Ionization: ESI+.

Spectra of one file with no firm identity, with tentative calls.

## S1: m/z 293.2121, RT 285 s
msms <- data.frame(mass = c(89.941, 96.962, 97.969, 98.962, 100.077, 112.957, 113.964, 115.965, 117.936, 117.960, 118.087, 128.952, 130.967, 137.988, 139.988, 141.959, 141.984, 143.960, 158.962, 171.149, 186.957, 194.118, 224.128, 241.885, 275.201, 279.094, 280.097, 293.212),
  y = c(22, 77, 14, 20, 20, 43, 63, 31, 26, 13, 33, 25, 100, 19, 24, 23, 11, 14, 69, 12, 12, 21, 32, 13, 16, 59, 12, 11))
Tentative composition C18H29O3+. Another ion of the same compound would help confirm this. Much of the strong signal is not assigned to this ion.

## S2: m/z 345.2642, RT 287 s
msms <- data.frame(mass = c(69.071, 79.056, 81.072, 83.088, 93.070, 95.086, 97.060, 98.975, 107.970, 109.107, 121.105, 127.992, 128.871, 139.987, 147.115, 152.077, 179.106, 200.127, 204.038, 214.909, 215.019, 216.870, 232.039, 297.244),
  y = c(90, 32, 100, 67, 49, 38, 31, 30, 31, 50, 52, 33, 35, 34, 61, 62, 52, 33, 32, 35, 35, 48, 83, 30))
Ion formula C19H37O5+; adduct and structure open. Much of the strong signal is not assigned to this ion.

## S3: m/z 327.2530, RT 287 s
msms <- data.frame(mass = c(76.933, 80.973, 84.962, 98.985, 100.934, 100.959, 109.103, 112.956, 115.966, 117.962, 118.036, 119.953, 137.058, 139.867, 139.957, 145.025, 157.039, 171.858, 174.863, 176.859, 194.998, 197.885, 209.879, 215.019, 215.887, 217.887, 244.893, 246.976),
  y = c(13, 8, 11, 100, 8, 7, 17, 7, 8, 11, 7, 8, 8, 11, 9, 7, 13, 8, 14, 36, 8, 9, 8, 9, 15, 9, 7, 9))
Tentative composition C19H35O4+. Another ion of the same compound would help confirm this. Much of the strong signal is not assigned to this ion.

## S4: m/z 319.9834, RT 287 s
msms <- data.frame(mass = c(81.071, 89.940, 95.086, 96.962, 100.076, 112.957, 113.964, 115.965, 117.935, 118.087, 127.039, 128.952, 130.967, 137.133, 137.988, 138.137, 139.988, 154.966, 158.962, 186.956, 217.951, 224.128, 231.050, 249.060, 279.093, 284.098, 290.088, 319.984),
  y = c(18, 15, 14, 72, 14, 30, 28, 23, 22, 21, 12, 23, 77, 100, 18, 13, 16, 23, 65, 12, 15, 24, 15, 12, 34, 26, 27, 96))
Fragments with one fitting formula: 118.087 C5H12NO2+, 95.086 C7H11+, 81.071 C6H9+.

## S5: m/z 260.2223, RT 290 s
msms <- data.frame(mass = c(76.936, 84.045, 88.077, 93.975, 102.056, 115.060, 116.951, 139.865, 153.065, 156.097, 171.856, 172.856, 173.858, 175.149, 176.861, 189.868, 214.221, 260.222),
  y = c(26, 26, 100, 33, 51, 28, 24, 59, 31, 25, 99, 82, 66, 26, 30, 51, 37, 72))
Ion C14H30NO3+, likely [M+H]+ of C14H29NO3; structure open. Much of the strong signal is not assigned to this ion.

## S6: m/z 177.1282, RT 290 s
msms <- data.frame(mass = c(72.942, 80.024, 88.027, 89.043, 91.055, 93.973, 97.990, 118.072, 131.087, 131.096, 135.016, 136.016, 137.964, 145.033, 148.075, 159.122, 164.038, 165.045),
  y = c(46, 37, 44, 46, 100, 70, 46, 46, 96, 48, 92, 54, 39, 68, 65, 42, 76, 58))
Ion C12H17O+, likely [M+H]+ of C12H16O; structure open. Much of the strong signal is not assigned to this ion.

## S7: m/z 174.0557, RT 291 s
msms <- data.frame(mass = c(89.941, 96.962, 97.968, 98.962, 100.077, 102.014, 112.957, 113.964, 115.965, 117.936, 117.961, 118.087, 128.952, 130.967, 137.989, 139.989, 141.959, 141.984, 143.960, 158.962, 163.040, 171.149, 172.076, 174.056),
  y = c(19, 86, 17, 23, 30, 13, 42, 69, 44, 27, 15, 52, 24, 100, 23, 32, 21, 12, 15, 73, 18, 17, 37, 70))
Ion formula C10H8NO2+; adduct and structure open. This scan alone may not settle the call. Much of the strong signal is not assigned to this ion.

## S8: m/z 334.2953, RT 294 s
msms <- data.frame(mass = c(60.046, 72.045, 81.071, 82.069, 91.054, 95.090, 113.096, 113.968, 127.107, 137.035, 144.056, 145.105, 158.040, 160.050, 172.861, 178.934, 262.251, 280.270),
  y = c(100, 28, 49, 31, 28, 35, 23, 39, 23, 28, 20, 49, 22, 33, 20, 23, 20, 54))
Tentative composition C18H40NO4+. Much of the strong signal is not assigned to this ion.

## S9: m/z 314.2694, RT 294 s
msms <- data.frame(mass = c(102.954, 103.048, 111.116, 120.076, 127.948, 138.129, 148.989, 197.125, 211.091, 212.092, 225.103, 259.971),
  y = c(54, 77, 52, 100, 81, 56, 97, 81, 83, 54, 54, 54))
Ion formula C18H36NO3+; adduct and structure open. Much of the strong signal is not assigned to this ion.

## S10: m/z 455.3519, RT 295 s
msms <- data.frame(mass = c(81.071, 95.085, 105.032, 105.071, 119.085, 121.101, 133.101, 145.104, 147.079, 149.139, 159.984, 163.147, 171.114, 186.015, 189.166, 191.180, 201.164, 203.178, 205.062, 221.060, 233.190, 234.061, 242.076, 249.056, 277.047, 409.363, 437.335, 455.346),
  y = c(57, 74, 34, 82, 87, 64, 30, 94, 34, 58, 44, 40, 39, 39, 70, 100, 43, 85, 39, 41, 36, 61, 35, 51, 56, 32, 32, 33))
Ion formula C30H47O3+; adduct and structure open.

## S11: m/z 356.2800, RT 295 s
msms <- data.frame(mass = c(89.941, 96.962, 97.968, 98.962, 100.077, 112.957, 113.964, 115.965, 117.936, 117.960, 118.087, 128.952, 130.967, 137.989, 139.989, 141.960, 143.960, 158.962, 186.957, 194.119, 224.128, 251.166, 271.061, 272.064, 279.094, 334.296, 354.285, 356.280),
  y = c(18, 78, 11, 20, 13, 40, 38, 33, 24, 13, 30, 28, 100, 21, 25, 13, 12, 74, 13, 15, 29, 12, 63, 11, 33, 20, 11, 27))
Tentative composition C20H38NO4+. This scan alone may not settle the call. Much of the strong signal is not assigned to this ion.

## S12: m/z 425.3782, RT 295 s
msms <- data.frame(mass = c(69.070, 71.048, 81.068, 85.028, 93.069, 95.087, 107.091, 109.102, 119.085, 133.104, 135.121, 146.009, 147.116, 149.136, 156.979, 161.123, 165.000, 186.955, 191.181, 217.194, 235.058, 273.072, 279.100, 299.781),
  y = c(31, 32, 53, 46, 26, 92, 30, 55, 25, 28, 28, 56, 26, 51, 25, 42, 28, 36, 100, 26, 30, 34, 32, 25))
Ion formula C30H49O+; adduct and structure open. Much of the strong signal is not assigned to this ion.

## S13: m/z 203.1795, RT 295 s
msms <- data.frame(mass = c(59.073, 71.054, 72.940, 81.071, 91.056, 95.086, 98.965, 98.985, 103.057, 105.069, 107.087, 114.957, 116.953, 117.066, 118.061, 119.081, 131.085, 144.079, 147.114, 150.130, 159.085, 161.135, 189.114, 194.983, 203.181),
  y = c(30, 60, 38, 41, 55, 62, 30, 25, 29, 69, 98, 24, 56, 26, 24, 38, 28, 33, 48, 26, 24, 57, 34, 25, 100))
Ion formula C15H23+; adduct and structure open. Much of the strong signal is not assigned to this ion.

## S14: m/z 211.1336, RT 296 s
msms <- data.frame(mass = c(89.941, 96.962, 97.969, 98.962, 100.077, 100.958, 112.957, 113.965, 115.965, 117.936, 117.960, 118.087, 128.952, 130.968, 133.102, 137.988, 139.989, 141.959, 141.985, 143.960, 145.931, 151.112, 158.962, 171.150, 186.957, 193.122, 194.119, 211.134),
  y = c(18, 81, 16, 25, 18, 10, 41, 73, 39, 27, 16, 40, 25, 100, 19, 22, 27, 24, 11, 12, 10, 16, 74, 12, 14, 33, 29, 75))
Tentative composition C12H19O3+. Much of the strong signal is not assigned to this ion.

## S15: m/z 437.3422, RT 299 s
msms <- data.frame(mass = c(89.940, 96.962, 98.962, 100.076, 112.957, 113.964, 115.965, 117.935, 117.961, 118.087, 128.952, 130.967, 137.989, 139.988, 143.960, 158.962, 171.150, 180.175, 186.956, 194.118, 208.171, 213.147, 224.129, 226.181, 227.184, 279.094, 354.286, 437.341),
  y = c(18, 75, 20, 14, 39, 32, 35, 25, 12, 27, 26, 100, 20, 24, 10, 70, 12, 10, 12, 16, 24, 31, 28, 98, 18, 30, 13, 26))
Ion formula C30H45O2+; adduct and structure open. This scan alone may not settle the call. Much of the strong signal is not assigned to this ion.
